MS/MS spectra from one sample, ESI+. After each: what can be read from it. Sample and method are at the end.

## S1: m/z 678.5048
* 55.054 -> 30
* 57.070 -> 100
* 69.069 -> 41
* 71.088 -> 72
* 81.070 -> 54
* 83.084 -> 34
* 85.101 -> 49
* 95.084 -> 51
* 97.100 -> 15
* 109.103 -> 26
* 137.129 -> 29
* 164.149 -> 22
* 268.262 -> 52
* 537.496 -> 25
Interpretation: Best ion formula, uncertain: C36H73NO8P+. (p = 0.64). tR 1604 s.
Peaks: 268.262 C17H34NO+; 97.100 C7H13+; 95.084 C7H11+; 85.101 C6H13+; 83.084 C6H11+; 81.070 C6H9+; 69.069 C5H9+; 57.070 C4H9+; 55.054 C4H7+

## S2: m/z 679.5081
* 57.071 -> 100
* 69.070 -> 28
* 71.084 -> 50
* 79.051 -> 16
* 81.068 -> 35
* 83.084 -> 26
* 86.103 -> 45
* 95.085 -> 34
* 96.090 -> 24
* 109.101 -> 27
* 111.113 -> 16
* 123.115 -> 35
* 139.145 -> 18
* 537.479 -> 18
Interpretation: Best ion formula, uncertain: C36H73NO8P+. The selected precursor is its M+1 isotope peak. (p = 0.60). tR 1585 s.

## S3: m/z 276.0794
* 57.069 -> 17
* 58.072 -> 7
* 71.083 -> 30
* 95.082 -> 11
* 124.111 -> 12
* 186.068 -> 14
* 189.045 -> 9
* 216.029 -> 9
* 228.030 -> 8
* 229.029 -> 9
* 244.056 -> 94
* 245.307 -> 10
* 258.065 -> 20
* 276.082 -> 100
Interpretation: [M+H]+ of C13H13N3O2S, probably Collismycin A, COc1cc(-c2ccccn2)nc(C=NO)c1SC. A better scan would help confirm this. (p = 0.76). tR 1595 s.
Candidates for C13H13N3O2S [M+H]+, with the chance of each: Collismycin A, COc1cc(-c2ccccn2)nc(C=NO)c1SC 0.76; something else 0.24
Peaks: 276.082 C13H14N3O2S+ (precursor); 244.056 C12H10N3OS+ (loss of CH4O); 57.069 C4H9+

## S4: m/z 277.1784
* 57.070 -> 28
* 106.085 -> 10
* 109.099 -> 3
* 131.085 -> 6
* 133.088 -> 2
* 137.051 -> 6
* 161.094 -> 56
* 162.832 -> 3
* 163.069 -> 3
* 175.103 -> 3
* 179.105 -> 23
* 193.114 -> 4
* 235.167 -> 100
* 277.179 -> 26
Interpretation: C17H25O3+; most likely C17H24O3 as [M+H]+. No structure assigned. (p = 0.87). tR 1617 s.
Candidates for C17H24O3 [M+H]+, with the chance of each: (2,6-ditert-butyl-4-formylphenyl) acetate, CC(=O)Oc1c(C(C)(C)C)cc(C=O)cc1C(C)(C)C 0.06; (2,4-ditert-butyl-6-formylphenyl) acetate, CC(=O)Oc1c(C=O)cc(C(C)(C)C)cc1C(C)(C)C 0.04; (3,6-ditert-butyl-2-formylphenyl) acetate, CC(=O)Oc1c(C(C)(C)C)ccc(C(C)(C)C)c1C=O 0.04; something else 0.86
Peaks: 277.179 C17H25O3+ (precursor); 235.167 C15H23O2+ (loss of C2H2O); 179.105 C11H15O2+ (loss of C6H10O); 161.094 C11H13O+; 131.085 C10H11+; 57.070 C4H9+

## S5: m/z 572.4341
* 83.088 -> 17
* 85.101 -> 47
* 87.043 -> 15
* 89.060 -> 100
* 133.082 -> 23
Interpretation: C28H62NO10+; most likely C28H58O10 as [M+NH4]+. No structure assigned. (p = 0.77). tR 1601 s.
Candidates for C28H58O10 [M+NH4]+, with the chance of each: CCCCCCCCCCOCCOCCOCCOCCOCCOCCOCCOCCOCCO 0.44; something else 0.56
Peaks: 89.060 C4H9O2+; 87.043 C4H7O2+; 85.101 C6H13+

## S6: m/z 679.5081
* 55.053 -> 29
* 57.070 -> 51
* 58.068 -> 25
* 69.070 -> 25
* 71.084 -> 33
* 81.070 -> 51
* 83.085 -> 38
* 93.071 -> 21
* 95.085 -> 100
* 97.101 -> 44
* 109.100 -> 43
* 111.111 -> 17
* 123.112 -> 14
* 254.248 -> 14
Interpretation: Likely the lipid PE 31:0 (C36H72NO8P, [M+H]+). The selected precursor is its M+1 isotope peak. (p = 0.86). tR 1606 s.

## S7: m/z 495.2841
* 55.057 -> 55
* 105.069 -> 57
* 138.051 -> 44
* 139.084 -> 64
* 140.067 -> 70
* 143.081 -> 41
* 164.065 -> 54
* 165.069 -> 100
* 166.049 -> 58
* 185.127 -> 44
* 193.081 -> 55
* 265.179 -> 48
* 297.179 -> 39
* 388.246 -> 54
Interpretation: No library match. No confident formula. tR 1575 s.

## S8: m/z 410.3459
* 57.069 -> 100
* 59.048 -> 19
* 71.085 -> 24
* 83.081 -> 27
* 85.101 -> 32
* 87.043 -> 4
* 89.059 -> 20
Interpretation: [M+NH4]+ of C21H44O6; a weak lead is 2-[2-[2-[2-(2-undecoxyethoxy)ethoxy]ethoxy]ethoxy]ethanol, CCCCCCCCCCCOCCOCCOCCOCCOCCO or something close to it. (p = 0.59). tR 1628 s.
Candidates for C21H44O6 [M+NH4]+, with the chance of each: 2-[2-[2-[2-(2-undecoxyethoxy)ethoxy]ethoxy]ethoxy]ethanol, CCCCCCCCCCCOCCOCCOCCOCCOCCO 0.59; something else 0.41
Peaks: 85.101 C6H13+; 71.085 C5H11+; 59.048 C3H7O+; 57.069 C4H9+

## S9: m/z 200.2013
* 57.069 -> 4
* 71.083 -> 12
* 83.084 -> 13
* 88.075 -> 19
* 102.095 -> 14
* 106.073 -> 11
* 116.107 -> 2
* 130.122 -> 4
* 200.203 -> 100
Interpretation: [M+H]+ of C12H25NO; probably Dodecanamide, CCCCCCCCCCCC(N)=O or a near isomer. (p = 0.77). tR 1589 s.
Candidates for C12H25NO [M+H]+, with the chance of each: Dodecanamide, CCCCCCCCCCCC(N)=O 0.77; something else 0.23
Peaks: 200.203 C12H26NO+ (precursor); 130.122 C7H16NO+ (loss of C5H10); 116.107 C6H14NO+ (loss of C6H12); 88.075 C4H10NO+; 83.084 C6H11+; 57.069 C4H9+

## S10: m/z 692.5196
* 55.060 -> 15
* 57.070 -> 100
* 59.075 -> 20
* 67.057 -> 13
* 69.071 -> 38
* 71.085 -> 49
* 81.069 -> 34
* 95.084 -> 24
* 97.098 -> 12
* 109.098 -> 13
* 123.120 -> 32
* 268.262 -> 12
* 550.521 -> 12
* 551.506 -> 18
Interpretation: Likely the lipid PE 32:0 (C37H74NO8P, [M+H]+). (p = 0.78). tR 1641 s.
Peaks: 551.506 C35H67O4+; 550.521 C35H68NO3+; 268.262 C17H34NO+; 95.084 C7H11+; 81.069 C6H9+; 71.085 C5H11+; 69.071 C5H9+; 57.070 C4H9+

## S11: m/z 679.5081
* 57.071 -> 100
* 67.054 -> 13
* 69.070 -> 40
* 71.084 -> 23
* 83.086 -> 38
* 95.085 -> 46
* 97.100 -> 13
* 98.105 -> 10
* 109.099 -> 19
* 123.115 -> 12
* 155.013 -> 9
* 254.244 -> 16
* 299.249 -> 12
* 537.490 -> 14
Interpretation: Best ion formula, uncertain: C36H73NO8P+. The selected precursor is its M+1 isotope peak. (p = 0.80). tR 1583 s.

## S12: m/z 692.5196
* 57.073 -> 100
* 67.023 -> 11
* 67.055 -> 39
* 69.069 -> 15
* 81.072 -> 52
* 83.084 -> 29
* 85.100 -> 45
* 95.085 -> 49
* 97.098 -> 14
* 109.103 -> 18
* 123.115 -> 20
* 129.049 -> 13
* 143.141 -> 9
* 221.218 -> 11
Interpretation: Best ion formula, uncertain: C37H75NO8P+. A better scan would help confirm this. Much of the strong signal is not assigned to this ion. tR 1639 s.

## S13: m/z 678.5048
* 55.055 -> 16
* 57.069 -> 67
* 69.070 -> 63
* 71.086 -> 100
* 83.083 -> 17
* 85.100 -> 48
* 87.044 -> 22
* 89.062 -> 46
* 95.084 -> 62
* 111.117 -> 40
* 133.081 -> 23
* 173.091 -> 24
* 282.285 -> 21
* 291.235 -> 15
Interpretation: Best ion formula, uncertain: C36H73NO8P+. Likely class: Glycerophospholipids. (p = 0.74). tR 1642 s.
Peaks: 291.235 C19H31O2+; 111.117 C8H15+; 95.084 C7H11+; 87.044 C4H7O2+; 85.100 C6H13+; 83.083 C6H11+; 71.086 C5H11+; 69.070 C5H9+; 57.069 C4H9+; 55.055 C4H7+

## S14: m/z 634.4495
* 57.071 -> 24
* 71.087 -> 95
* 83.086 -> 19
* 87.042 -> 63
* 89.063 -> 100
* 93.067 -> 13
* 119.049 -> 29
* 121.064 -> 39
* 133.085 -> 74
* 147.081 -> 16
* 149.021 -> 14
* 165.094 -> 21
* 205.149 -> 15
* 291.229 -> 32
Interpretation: The ion is C33H64NO10+. (p = 1.00). tR 1639 s.
Peaks: 291.229 C19H31O2+; 147.081 C10H11O+; 133.085 C6H13O3+; 121.064 C8H9O+; 119.049 C8H7O+; 87.042 C4H7O2+; 83.086 C6H11+; 71.087 C5H11+; 57.071 C4H9+

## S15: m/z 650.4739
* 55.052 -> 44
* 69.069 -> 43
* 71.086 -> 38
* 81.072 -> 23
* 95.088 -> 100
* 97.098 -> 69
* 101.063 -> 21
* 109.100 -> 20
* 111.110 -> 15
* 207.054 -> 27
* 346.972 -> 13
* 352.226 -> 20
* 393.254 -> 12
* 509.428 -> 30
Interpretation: Best ion formula, uncertain: C34H69NO8P+. Much of the strong signal is not assigned to this ion. tR 1574 s.

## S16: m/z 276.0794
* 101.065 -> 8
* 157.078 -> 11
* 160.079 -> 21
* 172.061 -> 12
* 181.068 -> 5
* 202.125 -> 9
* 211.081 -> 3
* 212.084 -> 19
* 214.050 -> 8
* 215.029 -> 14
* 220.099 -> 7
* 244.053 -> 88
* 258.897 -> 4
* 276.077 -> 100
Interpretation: [M+H]+ of C13H13N3O2S, probably Collismycin A, COc1cc(-c2ccccn2)nc(C=NO)c1SC. A better scan would help confirm this. (p = 0.79). tR 1578 s.
Candidates for C13H13N3O2S [M+H]+, with the chance of each: Collismycin A, COc1cc(-c2ccccn2)nc(C=NO)c1SC 0.79; something else 0.21
Peaks: 276.077 C13H14N3O2S+ (precursor); 244.053 C12H10N3OS+ (loss of CH4O); 215.029 C11H7N2OS+ (loss of C2H7NO); 181.068 C10H13OS+ (loss of C3HN3O)

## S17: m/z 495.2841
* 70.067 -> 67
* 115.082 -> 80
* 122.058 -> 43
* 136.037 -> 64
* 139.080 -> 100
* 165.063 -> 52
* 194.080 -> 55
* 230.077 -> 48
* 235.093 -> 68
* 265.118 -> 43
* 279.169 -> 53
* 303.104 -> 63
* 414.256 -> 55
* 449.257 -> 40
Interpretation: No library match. No confident formula. tR 1589 s.

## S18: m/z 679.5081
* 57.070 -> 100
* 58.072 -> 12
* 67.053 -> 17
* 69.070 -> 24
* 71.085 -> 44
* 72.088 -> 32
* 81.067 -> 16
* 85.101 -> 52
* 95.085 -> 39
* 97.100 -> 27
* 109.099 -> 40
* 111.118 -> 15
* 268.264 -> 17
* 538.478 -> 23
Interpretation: The ion is C36H73NO8P+. Likely class: Glycerophospholipids. The selected precursor is its M+1 isotope peak. (p = 0.98). tR 1630 s.

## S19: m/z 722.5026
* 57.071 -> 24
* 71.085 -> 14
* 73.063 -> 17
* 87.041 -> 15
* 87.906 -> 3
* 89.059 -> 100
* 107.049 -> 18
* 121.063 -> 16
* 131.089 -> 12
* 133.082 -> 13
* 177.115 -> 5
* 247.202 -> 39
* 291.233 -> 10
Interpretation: [M+NH4]+ of C37H68O12; a weak lead is CCCCCCCCCc1ccc(OCCOCCOCCOCCOCCOCCOCCOCCOCCOCCOCCO)cc1 or something close to it. Likely class: Phenol ethers. (p = 0.52). tR 1637 s.
Candidates for C37H68O12 [M+NH4]+, with the chance of each: CCCCCCCCCc1ccc(OCCOCCOCCOCCOCCOCCOCCOCCOCCOCCOCCO)cc1 0.37; CCCCCCC(C)(C)c1ccc(OCCOCCOCCOCCOCCOCCOCCOCCOCCOCCOCCO)cc1 0.11; CCC(C)CCC(CC)c1ccc(OCCOCCOCCOCCOCCOCCOCCOCCOCCOCCOCCO)cc1 0.06; something else 0.46
Peaks: 291.233 C19H31O2+; 247.202 C17H27O+; 121.063 C8H9O+; 107.049 C7H7O+; 89.059 C4H9O2+; 73.063 C4H9O+; 71.085 C5H11+; 57.071 C4H9+

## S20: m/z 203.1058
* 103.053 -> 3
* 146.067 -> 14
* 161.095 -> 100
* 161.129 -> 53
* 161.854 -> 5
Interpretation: The ion is C13H15O2+. A better scan would help confirm this. (p = 0.98). tR 1618 s.
Peaks: 161.095 C11H13O+ (loss of C2H2O)

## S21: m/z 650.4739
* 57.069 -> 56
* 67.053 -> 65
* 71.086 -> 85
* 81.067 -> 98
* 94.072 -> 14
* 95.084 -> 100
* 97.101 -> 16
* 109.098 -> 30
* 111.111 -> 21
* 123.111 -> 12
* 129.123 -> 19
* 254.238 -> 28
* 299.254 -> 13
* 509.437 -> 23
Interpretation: Best ion formula, uncertain: C34H69NO8P+. (p = 0.74). tR 1592 s.
Peaks: 509.437 C28H62O5P+; 97.101 C7H13+; 95.084 C7H11+; 71.086 C5H11+; 67.053 C5H7+; 57.069 C4H9+

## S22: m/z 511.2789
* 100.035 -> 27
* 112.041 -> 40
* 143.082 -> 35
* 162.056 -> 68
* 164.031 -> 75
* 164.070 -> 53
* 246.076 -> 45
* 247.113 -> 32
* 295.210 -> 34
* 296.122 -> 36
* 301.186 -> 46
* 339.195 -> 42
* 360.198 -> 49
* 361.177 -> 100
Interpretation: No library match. No confident formula. tR 1581 s.

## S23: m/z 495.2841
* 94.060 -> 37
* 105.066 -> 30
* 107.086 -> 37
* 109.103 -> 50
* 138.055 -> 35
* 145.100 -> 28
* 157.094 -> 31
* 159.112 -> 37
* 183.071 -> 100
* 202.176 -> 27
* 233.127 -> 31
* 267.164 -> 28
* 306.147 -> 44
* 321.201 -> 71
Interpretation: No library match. No confident formula. By mass alone: 109.103 C8H13+, 107.086 C8H11+. tR 1573 s.

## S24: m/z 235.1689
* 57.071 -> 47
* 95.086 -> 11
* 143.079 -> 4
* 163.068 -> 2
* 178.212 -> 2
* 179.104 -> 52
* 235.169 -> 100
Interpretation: C15H23O2+; most likely C15H22O2 as [M+H]+. No structure assigned. A better scan would help confirm this. (p = 0.82). tR 1605 s.
Candidates for C15H22O2 [M+H]+, with the chance of each: Petasol, C=C(C)C1CC2(C)C(=CC1=O)CCC(O)C2C 0.25; 3,5-Ditert-butyl-4-hydroxybenzaldehyde, CC(C)(C)c1cc(C=O)cc(C(C)(C)C)c1O 0.17; something else 0.58
Peaks: 235.169 C15H23O2+ (precursor); 95.086 C7H11+; 57.071 C4H9+

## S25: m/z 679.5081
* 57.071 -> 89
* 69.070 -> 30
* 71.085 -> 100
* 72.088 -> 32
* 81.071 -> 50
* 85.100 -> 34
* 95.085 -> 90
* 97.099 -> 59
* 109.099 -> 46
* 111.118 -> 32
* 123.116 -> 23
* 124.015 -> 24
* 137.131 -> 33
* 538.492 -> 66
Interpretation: Likely the lipid PE 31:0 (C36H72NO8P, [M+H]+). The selected precursor is its M+1 isotope peak. (p = 0.86). tR 1617 s.

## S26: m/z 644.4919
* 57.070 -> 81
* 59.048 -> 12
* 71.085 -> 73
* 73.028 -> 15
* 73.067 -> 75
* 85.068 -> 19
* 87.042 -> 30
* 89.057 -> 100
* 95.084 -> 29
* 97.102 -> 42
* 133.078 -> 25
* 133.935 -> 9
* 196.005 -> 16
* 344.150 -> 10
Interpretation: The ion is C32H70NO11+. A better scan would help confirm this. tR 1640 s.

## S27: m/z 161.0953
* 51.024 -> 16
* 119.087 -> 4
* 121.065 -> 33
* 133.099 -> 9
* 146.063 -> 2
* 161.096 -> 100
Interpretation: C11H13O+; most likely C11H12O as [M+H]+. No structure assigned. (p = 0.84). tR 1622 s.
Peaks: 161.096 C11H13O+ (precursor); 133.099 C10H13+ (loss of CO); 121.065 C8H9O+ (loss of C3H4); 119.087 C9H11+ (loss of C2H2O); 51.024 C4H3+

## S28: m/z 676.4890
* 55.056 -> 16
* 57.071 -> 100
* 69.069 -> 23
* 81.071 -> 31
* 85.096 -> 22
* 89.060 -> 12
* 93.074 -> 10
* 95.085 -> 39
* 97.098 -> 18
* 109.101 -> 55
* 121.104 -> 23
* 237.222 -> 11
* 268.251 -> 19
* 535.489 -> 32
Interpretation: The ion is C36H71NO8P+. Likely class: Glycerophospholipids. A better scan would help confirm this. (p = 0.98). tR 1593 s.
Peaks: 535.489 C31H68O4P+; 237.222 C16H29O+; 109.101 C8H13+; 95.085 C7H11+; 81.071 C6H9+; 69.069 C5H9+; 57.071 C4H9+; 55.056 C4H7+

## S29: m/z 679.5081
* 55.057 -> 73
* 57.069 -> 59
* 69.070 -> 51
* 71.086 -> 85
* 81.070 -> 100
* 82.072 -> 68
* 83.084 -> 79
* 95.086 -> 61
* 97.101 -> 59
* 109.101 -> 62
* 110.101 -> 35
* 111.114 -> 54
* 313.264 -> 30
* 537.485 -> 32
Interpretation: A weak lead: PE 31:0, C36H72NO8P, [M+H]+. The selected precursor is its M+1 isotope peak. (p = 0.62). tR 1604 s.

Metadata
Sample origin: Streptomyces sp.
Instrument: 6530A Q-TOF LC/MS
Latitude and longitude as deposited: 26.59 N, 102.03 W
Data set: Mexican Actinobacterial Isolates
